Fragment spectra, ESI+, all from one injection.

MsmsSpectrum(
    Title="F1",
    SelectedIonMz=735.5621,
    peaks={184.0728: (999, "C5H15NO4P+"), 185.0765: 423, 186.0784: 160, 595.4722: 94, 86.0958: (70, "C5H12N+"), 110.8955: 55}
)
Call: Ion formula probably C39H80N2O8P+. This ion alone may not settle the call. Confidence 0.82. RT = 10.7 min CE 30.

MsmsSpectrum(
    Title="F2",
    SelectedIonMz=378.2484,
    peaks={101.0592: (999, "C5H9O2+"), 97.0648: (911, "C6H9O+"), 237.1812: 621, 131.0704: (614, "C6H11O3+"), 57.0334: (602, "C3H5O+"), 279.2254: 528}
)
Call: Ion formula probably C18H36NO7+. This scan alone may not settle the call. Confidence 0.90. The spectrum may be mixed. RT = 10.7 min CE 30.

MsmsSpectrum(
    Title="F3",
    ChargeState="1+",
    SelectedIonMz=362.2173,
    peaks={99.0438: (999, "C5H7O2+"), 97.0646: (819, "C6H9O+"), 113.0595: (545, "C6H9O2+"), 88.1118: (495, "C5H14N+"), 101.0595: (438, "C5H9O2+"), 115.0750: (340, "C6H11O2+"), 111.0802: (315, "C7H11O+"), 74.0964: (314, "C4H12N+"), 123.0801: (272, "C8H11O+"), 59.0603: 252, 157.0858: (243, "C8H13O3+"), 104.9921: 206, 57.0335: (201, "C3H5O+"), 131.0700: (181, "C6H11O3+"), 85.0650: (178, "C5H9O+"), 71.0490: (167, "C4H7O+"), 99.0803: (163, "C6H11O+"), 169.0857: (161, "C9H13O3+ loss of C8H19NO4"), 95.0854: (154, "C7H11+"), 59.0490: (146, "C3H7O+"), 69.0698: (142, "C5H9+"), 121.1009: (136, "C9H13+"), 60.0808: (133, "C3H10N+"), 109.1011: (132, "C8H13+"), 141.0915: (131, "C8H13O2+"), 137.0961: (131, "C9H13O+"), 55.0542: (124, "C4H7+"), 102.1278: (119, "C6H16N+"), 109.0648: (117, "C7H9O+"), 73.0649: (102, "C4H9O+"), 107.0854: (90, "C8H11+"), 95.0489: (86, "C6H7O+"), 123.1167: (84, "C9H15+"), 93.0696: (82, "C7H9+"), 85.0282: (82, "C4H5O2+"), 125.0597: (78, "C7H9O2+")}
)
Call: Composition C17H32NO7+; not identified further. This scan alone may not settle the call. Confidence 0.93. RT = 10.7 min CE 30.

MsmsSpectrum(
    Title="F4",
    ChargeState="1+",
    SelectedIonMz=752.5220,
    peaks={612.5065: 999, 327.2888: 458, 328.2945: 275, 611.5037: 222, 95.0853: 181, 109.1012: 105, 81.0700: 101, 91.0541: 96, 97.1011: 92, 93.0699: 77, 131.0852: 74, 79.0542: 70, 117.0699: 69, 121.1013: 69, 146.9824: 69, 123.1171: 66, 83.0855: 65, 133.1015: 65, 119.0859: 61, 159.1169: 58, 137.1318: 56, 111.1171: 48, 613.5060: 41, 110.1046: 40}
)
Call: Composition C42H75NO8P+; not identified further. RT = 10.7 min CE 30.

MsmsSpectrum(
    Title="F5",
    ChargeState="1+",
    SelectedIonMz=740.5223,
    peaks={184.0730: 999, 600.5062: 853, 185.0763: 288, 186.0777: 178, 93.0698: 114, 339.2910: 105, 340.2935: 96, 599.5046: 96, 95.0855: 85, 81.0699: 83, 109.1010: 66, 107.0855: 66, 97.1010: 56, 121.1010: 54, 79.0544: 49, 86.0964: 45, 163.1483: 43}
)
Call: Ion formula probably C41H75NO8P+. RT = 10.7 min CE 30.

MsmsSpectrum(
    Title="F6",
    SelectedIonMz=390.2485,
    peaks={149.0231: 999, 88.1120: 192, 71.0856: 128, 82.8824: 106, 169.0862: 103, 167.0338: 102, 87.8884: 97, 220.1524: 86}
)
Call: Low-mass fragments fit 88.1120 C5H14N+, 71.0856 C5H11+. Formula: undetermined. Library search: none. RT = 10.7 min CE 30.

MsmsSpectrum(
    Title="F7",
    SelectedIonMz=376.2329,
    peaks={88.1119: (999, "C5H14N+"), 99.0437: (474, "C5H7O2+"), 197.1492: 383, 141.1420: 363, 97.0645: (332, "C6H9O+")}
)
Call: Ion formula probably C18H34NO7+. This scan alone may not settle the call. Confidence 0.84. RT = 10.7 min CE 30.

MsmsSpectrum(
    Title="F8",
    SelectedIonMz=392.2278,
    peaks={149.0231: (999, "C8H5O3+"), 150.0264: 378, 71.0856: (150, "C5H11+"), 88.1120: 135, 57.0698: (110, "C4H9+"), 167.0340: (98, "C8H7O4+"), 97.0647: (87, "C6H9O+"), 168.0378: 72, 99.0439: (71, "C5H7O2+"), 63.9505: 48}
)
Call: Ion formula probably C18H34NO8+. This spectrum alone may not be enough to confirm it. Confidence 0.73. The spectrum may be mixed. RT = 10.7 min CE 30.

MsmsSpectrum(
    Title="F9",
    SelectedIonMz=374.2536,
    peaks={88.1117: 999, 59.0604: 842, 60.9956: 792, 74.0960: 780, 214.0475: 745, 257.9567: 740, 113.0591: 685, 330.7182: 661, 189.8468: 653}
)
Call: Ion formula probably C19H36NO6+. This scan alone may not settle the call. Much of the strong signal is not assigned to this ion. The spectrum may be mixed. RT = 10.8 min CE 30.

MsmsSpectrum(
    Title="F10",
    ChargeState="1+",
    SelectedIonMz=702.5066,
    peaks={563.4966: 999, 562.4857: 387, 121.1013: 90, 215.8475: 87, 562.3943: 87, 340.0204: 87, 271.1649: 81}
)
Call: Ion formula probably C38H73NO8P+. RT = 10.8 min CE 30.

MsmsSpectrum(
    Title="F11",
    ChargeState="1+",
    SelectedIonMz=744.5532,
    peaks={184.0729: (999, "C5H15NO4P+"), 453.0543: 84, 590.1699: 83, 374.9198: 77, 307.2454: 76, 90.0336: (73, "C6H4N+")}
)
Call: Ion formula probably C41H79NO8P+. Likely class: Glycerophospholipids. Confidence 0.80. RT = 10.8 min CE 30.

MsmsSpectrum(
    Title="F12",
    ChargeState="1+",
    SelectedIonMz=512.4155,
    peaks={133.0858: (999, "C6H13O3+"), 89.0596: (778, "C4H9O2+"), 217.7505: 443, 212.8534: 439}
)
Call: Ion C26H58NO8+, likely [M+NH4]+ of C26H54O8; structure open. Likely class: Organooxygen compounds. Confidence 0.72. The spectrum may be mixed. RT = 10.8 min CE 30.
Candidates for C26H54O8 [M+NH4]+, with the chance of each: 0.26 Dodecylheptaglycol, CCCCCCCCCCCCOCCOCCOCCOCCOCCOCCOCCO | 0.08 CCCCCCOCCOCCOCCOCCOCCOCCOCCOCCCCCC | 0.06 CCCCCCCOCCOCCOCCOCCOCCOCCOCCOCCCCC | 0.60 something else

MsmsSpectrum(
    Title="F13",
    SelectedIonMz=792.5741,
    peaks={146.9816: 999, 609.4841: (926, "C33H70O7P+ loss of C9H13NO3"), 733.4800: 470, 184.0739: (453, "C5H15NO4P+"), 587.5032: 303, 603.5306: 260, 86.0964: (230, "C5H12N+"), 610.4899: 133, 95.0856: (106, "C7H11+"), 434.7500: 60, 110.1510: 50, 119.0944: 48}
)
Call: Ion formula probably C42H83NO10P+. Confidence 0.50. The spectrum may be mixed. RT = 10.8 min CE 30.

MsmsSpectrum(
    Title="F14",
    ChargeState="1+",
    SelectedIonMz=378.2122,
    peaks={99.0440: (999, "C5H7O2+"), 113.0601: (926, "C6H9O2+"), 97.0648: (887, "C6H9O+"), 57.0335: (849, "C3H5O+"), 204.9774: 826, 303.9048: 754, 266.2683: 713}
)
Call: Ion C17H32NO8+, likely [M+NH4]+ of C17H28O8; structure open. This scan alone may not settle the call. Confidence 0.86. RT = 10.8 min CE 30.
Candidates for C17H28O8 [M+NH4]+, with the chance of each: 0.34 C(OCC(COCC1CO1)(COCC1CO1)COCC1CO1)C1CO1 | 0.05 CCC(=O)OCC(COC(=O)CC)(COC(=O)CC)COC(=O)CC | 0.61 something else

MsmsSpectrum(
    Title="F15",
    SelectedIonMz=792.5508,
    peaks={609.4847: 999, 146.9815: (833, "C2H5NaO4P+"), 184.0733: 488, 733.4766: (336, "C40H71NaO8P+ loss of C3H9N"), 603.5327: 296, 587.5071: 222, 792.5556: (202, "C43H80NNaO8P+ precursor"), 86.0962: (170, "C5H12N+"), 610.4934: 83, 95.0858: (57, "C7H11+"), 297.8661: 54, 103.0533: (54, "C8H7+")}
)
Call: Ion formula probably C43H80NNaO8P+. Confidence 0.57. RT = 10.8 min CE 30.

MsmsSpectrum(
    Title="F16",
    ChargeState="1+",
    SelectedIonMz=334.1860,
    peaks={97.0653: (999, "C6H9O+"), 113.0597: (994, "C6H9O2+"), 101.0594: (758, "C5H9O2+"), 131.0705: (729, "C6H11O3+"), 72.9052: 585, 56.9264: 530, 56.9224: 431}
)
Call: Ion C15H28NO7+, likely [M+NH4]+ of C15H24O7; structure open. This scan alone may not settle the call. Confidence 0.75. The spectrum may be mixed. RT = 10.8 min CE 30.

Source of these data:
Organism: Caenorhabditis elegans
Mass spectrometer: Thermo Orbitrap ID-X Tribrid
Study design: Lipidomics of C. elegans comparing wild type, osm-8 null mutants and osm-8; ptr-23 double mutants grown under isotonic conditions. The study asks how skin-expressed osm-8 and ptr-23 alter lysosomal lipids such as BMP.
Material: whole worms (day 1 adults)
Time: day 1 adult
Genotype: osm-8(dr170) mutant
Medium: NGM plates with OP50, 51 mM NaCl
Method: positive mode lipidomics, C18
Data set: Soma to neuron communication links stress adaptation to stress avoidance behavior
